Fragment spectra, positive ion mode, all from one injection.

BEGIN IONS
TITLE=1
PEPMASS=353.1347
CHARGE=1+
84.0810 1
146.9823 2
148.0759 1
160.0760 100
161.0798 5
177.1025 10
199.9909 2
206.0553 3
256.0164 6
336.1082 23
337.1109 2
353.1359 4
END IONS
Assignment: Tentatively Serotonin glucuronide, NCCc1c[nH]c2ccc(OC3OC(C(=O)O)C(O)C(O)C3O)cc12 or a related isomer (C16H20N2O7, [M+H]+). Estimated probability 0.65. Retention 0.3 min.
Peaks:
- 353.1359 = precursor
- 336.1082 = C16H18NO7+ (NH3 lost)
- 177.1025 = C10H13N2O+
- 160.0760 = C10H10NO+
Ranked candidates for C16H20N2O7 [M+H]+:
- 22% Serotonin glucuronide, NCCc1c[nH]c2ccc(OC3OC(C(=O)O)C(O)C(O)C3O)cc12
- 78% none of these

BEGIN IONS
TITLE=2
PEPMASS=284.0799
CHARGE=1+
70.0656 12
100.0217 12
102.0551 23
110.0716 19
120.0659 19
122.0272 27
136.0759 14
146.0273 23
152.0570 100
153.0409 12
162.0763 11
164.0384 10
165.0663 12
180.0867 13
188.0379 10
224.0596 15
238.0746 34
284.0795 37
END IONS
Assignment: Mass differences fit CH2O2 to 238.0746, C2H4O2 to 224.0596, C6H10O5 to 122.0272. Small ions: 162.0763 C6H12NO4+, 136.0759 C8H10NO+, 120.0659 C4H10NO3+, 110.0716 C5H8N3+, 102.0551 C4H8NO2+, 70.0656 C4H8N+. Possible markers: 110.0716 (histidine immonium). Retention 0.3 min.

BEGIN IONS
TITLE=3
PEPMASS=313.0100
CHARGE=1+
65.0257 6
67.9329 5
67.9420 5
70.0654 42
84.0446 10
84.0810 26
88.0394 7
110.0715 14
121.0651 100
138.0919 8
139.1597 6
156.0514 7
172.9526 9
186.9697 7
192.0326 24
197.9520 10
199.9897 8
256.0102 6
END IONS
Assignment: Small ions: 121.0651 C8H9O+, 110.0715 C5H8N3+, 88.0394 C3H6NO2+, 84.0810 C5H10N+, 84.0446 C4H6NO+, 70.0654 C4H8N+. Possible markers: 84.0810 (lysine or pipecolate immonium), 70.0654 (proline immonium). Retention 0.4 min.

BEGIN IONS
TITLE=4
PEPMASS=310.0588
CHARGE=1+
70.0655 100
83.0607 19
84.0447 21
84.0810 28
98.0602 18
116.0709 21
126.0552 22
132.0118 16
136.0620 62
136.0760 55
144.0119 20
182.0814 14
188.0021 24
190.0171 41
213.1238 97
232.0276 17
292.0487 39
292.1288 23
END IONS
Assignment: Mass differences fit H2O to 292.0487. Small ions: 136.0760 C8H10NO+, 136.0620 C5H6N5+, 126.0552 C6H8NO2+, 116.0709 C5H10NO2+, 98.0602 C5H8NO+, 84.0810 C5H10N+, 84.0447 C4H6NO+, 83.0607 C4H7N2+, 70.0655 C4H8N+. Possible markers: 136.0760 (tyrosine immonium), 136.0620 (protonated adenine), 84.0810 (lysine or pipecolate immonium). Retention 0.4 min.

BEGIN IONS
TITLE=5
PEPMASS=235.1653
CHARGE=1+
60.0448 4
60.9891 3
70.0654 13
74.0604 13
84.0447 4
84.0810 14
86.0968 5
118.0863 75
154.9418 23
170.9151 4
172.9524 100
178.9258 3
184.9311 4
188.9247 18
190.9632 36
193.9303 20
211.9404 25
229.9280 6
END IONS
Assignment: Ion formula C10H23N2O4+; adduct and structure open. Some main peaks are unassigned, so the spectrum may be mixed. Retention 0.4 min.

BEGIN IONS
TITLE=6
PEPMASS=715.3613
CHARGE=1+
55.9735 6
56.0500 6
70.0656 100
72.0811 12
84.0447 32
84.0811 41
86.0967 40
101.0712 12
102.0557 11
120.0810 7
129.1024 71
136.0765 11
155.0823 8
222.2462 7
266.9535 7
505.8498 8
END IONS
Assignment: Tentative formulas, best first: C29H55N4O16+ (85% of fragment height). Small ions: 136.0765 C8H10NO+, 129.1024 C6H13N2O+, 120.0810 C8H10N+, 102.0557 C4H8NO2+, 101.0712 C4H9N2O+, 86.0967 C5H12N+, 84.0811 C5H10N+, 84.0447 C4H6NO+, 72.0811 C4H10N+, 70.0656 C4H8N+, 56.0500 C3H6N+. Possible markers: 86.0967 (leucine or isoleucine immonium), 84.0811 (lysine or pipecolate immonium), 84.0447 (glutamate or glutamine fragment). Retention 3.0 min.

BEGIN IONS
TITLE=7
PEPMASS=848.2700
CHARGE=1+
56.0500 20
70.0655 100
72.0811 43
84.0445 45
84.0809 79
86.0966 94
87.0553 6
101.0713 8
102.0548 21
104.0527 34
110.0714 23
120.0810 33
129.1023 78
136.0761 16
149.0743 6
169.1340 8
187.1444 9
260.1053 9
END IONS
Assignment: Small ions: 169.1340 C9H17N2O+, 136.0761 C8H10NO+, 129.1023 C6H13N2O+, 120.0810 C8H10N+, 110.0714 C5H8N3+, 102.0548 C4H8NO2+, 101.0713 C4H9N2O+, 87.0553 C3H7N2O+, 86.0966 C5H12N+, 84.0809 C5H10N+, 84.0445 C4H6NO+, 72.0811 C4H10N+, 70.0655 C4H8N+, 56.0500 C3H6N+. Possible markers: 136.0761 (tyrosine immonium), 120.0810 (phenylalanine immonium), 110.0714 (histidine immonium). Retention 3.9 min.

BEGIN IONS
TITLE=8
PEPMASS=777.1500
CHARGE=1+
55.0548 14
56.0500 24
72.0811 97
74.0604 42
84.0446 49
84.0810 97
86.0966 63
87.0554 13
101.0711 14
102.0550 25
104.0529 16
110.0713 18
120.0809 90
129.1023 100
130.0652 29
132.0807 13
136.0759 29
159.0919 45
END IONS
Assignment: Small ions: 159.0919 C10H11N2+, 136.0759 C8H10NO+, 132.0807 C9H10N+, 130.0652 C9H8N+, 129.1023 C6H13N2O+, 120.0809 C8H10N+, 110.0713 C5H8N3+, 102.0550 C4H8NO2+, 101.0711 C4H9N2O+, 87.0554 C3H7N2O+, 86.0966 C5H12N+, 84.0810 C5H10N+, 84.0446 C4H6NO+, 74.0604 C3H8NO+, 72.0811 C4H10N+, 56.0500 C3H6N+, 55.0548 C4H7+. Possible markers: 159.0919 (tryptophan immonium), 136.0759 (tyrosine immonium), 130.0652 (indole methylene). Retention 4.0 min.

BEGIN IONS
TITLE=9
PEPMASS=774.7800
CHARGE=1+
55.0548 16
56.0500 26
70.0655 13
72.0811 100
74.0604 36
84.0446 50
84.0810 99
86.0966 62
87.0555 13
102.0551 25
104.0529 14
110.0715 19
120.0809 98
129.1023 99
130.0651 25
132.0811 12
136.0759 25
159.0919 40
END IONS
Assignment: Small ions: 159.0919 C10H11N2+, 136.0759 C8H10NO+, 132.0811 C9H10N+, 130.0651 C9H8N+, 129.1023 C6H13N2O+, 120.0809 C8H10N+, 110.0715 C5H8N3+, 102.0551 C4H8NO2+, 87.0555 C3H7N2O+, 86.0966 C5H12N+, 84.0810 C5H10N+, 84.0446 C4H6NO+, 74.0604 C3H8NO+, 72.0811 C4H10N+, 70.0655 C4H8N+, 56.0500 C3H6N+, 55.0548 C4H7+. Possible markers: 159.0919 (tryptophan immonium), 136.0759 (tyrosine immonium), 130.0651 (indole methylene). Retention 4.0 min.

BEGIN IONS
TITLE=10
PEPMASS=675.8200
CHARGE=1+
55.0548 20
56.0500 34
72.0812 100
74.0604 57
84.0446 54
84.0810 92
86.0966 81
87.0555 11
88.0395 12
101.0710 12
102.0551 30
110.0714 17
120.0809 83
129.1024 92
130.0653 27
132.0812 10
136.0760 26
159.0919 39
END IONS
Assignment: Small ions: 159.0919 C10H11N2+, 136.0760 C8H10NO+, 132.0812 C9H10N+, 130.0653 C9H8N+, 129.1024 C6H13N2O+, 120.0809 C8H10N+, 110.0714 C5H8N3+, 102.0551 C4H8NO2+, 101.0710 C4H9N2O+, 88.0395 C3H6NO2+, 87.0555 C3H7N2O+, 86.0966 C5H12N+, 84.0810 C5H10N+, 84.0446 C4H6NO+, 74.0604 C3H8NO+, 72.0812 C4H10N+, 56.0500 C3H6N+, 55.0548 C4H7+. Possible markers: 159.0919 (tryptophan immonium), 136.0760 (tyrosine immonium), 130.0653 (indole methylene). Retention 4.0 min.

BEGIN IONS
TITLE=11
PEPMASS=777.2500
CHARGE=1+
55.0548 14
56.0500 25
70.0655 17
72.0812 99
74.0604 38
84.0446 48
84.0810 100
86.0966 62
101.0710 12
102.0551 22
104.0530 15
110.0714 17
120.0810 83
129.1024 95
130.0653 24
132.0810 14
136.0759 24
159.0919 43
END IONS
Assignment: Small ions: 159.0919 C10H11N2+, 136.0759 C8H10NO+, 132.0810 C9H10N+, 130.0653 C9H8N+, 129.1024 C6H13N2O+, 120.0810 C8H10N+, 110.0714 C5H8N3+, 102.0551 C4H8NO2+, 101.0710 C4H9N2O+, 86.0966 C5H12N+, 84.0810 C5H10N+, 84.0446 C4H6NO+, 74.0604 C3H8NO+, 72.0812 C4H10N+, 70.0655 C4H8N+, 56.0500 C3H6N+, 55.0548 C4H7+. Possible markers: 159.0919 (tryptophan immonium), 136.0759 (tyrosine immonium), 130.0653 (indole methylene). Retention 4.1 min.

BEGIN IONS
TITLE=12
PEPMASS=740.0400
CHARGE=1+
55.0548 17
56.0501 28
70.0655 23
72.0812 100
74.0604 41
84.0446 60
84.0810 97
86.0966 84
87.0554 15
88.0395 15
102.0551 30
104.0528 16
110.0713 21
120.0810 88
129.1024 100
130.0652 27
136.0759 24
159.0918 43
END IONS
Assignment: Small ions: 159.0918 C10H11N2+, 136.0759 C8H10NO+, 130.0652 C9H8N+, 129.1024 C6H13N2O+, 120.0810 C8H10N+, 110.0713 C5H8N3+, 102.0551 C4H8NO2+, 88.0395 C3H6NO2+, 87.0554 C3H7N2O+, 86.0966 C5H12N+, 84.0810 C5H10N+, 84.0446 C4H6NO+, 74.0604 C3H8NO+, 72.0812 C4H10N+, 70.0655 C4H8N+, 56.0501 C3H6N+, 55.0548 C4H7+. Possible markers: 159.0918 (tryptophan immonium), 136.0759 (tyrosine immonium), 130.0652 (indole methylene). Retention 4.1 min.

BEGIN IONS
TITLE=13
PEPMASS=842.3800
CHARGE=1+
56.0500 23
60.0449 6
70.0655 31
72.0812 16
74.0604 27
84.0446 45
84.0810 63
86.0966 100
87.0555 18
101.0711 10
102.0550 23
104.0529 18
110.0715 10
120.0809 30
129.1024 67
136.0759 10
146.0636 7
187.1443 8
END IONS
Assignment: Small ions: 136.0759 C8H10NO+, 129.1024 C6H13N2O+, 120.0809 C8H10N+, 110.0715 C5H8N3+, 102.0550 C4H8NO2+, 101.0711 C4H9N2O+, 87.0555 C3H7N2O+, 86.0966 C5H12N+, 84.0810 C5H10N+, 84.0446 C4H6NO+, 74.0604 C3H8NO+, 72.0812 C4H10N+, 70.0655 C4H8N+, 60.0449 C2H6NO+, 56.0500 C3H6N+. Possible markers: 120.0809 (phenylalanine immonium), 86.0966 (leucine or isoleucine immonium), 84.0810 (lysine or pipecolate immonium). Retention 4.1 min.

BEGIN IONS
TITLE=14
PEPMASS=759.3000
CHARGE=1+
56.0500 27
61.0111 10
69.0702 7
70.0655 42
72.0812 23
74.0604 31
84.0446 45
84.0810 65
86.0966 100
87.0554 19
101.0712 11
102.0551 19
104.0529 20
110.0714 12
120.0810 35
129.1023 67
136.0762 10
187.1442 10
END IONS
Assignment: Tentative formulas, best first: C26H55N4O17S2+ (100% of fragment height); C29H51N4O17S+ (100% of fragment height). Small ions: 136.0762 C8H10NO+, 129.1023 C6H13N2O+, 120.0810 C8H10N+, 110.0714 C5H8N3+, 102.0551 C4H8NO2+, 101.0712 C4H9N2O+, 87.0554 C3H7N2O+, 86.0966 C5H12N+, 84.0810 C5H10N+, 84.0446 C4H6NO+, 74.0604 C3H8NO+, 72.0812 C4H10N+, 70.0655 C4H8N+, 69.0702 C5H9+, 56.0500 C3H6N+. Possible markers: 120.0810 (phenylalanine immonium), 86.0966 (leucine or isoleucine immonium), 84.0810 (lysine or pipecolate immonium). Retention 4.2 min.

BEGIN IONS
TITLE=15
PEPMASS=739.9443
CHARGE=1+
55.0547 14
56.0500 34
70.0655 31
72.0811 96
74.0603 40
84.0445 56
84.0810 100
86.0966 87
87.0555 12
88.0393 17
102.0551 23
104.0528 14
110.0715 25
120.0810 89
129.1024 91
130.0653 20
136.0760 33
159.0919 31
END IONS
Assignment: Small ions: 159.0919 C10H11N2+, 136.0760 C8H10NO+, 130.0653 C9H8N+, 129.1024 C6H13N2O+, 120.0810 C8H10N+, 110.0715 C5H8N3+, 102.0551 C4H8NO2+, 88.0393 C3H6NO2+, 87.0555 C3H7N2O+, 86.0966 C5H12N+, 84.0810 C5H10N+, 84.0445 C4H6NO+, 74.0603 C3H8NO+, 72.0811 C4H10N+, 70.0655 C4H8N+, 56.0500 C3H6N+, 55.0547 C4H7+. Possible markers: 159.0919 (tryptophan immonium), 136.0760 (tyrosine immonium), 130.0653 (indole methylene). Retention 4.3 min.

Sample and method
Sample origin: Mus musculus
Acquired on: Q Exactive
Preparation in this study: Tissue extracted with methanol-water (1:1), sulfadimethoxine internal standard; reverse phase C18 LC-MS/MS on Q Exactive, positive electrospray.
Extract: methanol-water (1:1)
Method: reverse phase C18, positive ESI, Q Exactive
Project: ABX 3D Mouse Plates 1-16
Accession: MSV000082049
